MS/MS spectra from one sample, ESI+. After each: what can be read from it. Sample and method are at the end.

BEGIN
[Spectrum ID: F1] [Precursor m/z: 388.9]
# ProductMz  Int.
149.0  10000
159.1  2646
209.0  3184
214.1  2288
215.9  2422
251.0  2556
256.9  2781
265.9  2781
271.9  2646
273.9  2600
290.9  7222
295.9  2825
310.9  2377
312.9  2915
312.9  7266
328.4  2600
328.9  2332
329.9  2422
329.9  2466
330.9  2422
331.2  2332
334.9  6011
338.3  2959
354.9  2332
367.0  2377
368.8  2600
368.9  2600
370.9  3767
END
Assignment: Reads as inorganic or metal-containing ion. Elutes at 6.0 min.

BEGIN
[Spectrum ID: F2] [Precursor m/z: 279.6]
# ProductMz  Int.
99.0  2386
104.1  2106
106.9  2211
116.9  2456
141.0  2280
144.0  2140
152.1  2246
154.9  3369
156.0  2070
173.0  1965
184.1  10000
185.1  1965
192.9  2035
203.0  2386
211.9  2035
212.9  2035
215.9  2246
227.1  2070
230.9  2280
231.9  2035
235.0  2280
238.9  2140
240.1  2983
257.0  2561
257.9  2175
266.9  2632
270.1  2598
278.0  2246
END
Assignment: Reads as inorganic or metal-containing ion. Elutes at 6.0 min.

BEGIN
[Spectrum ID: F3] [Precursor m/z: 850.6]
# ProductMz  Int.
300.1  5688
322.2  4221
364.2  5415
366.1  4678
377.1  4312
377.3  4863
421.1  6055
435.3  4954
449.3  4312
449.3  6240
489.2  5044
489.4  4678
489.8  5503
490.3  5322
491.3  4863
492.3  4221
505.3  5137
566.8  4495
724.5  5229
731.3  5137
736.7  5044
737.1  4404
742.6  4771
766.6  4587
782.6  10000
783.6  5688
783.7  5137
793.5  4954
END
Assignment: Best ion formula, uncertain: C45H82NNaO10P+. Another ion of the same compound would help confirm this. Elutes at 8.2 min.

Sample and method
Sample origin: Homo sapiens
MS platform: maXis
Preparation in this study: Sputum extracted sequentially with ethyl acetate then methanol, dried and redissolved in methanol. Bruker maXis qTOF, water/acetonitrile gradient with 0.1% formic acid, 840 s run, positive ion data-dependent MS/MS.
Clinical group: cystic fibrosis
Extract: ethyl acetate then methanol
Material: sputum
Method: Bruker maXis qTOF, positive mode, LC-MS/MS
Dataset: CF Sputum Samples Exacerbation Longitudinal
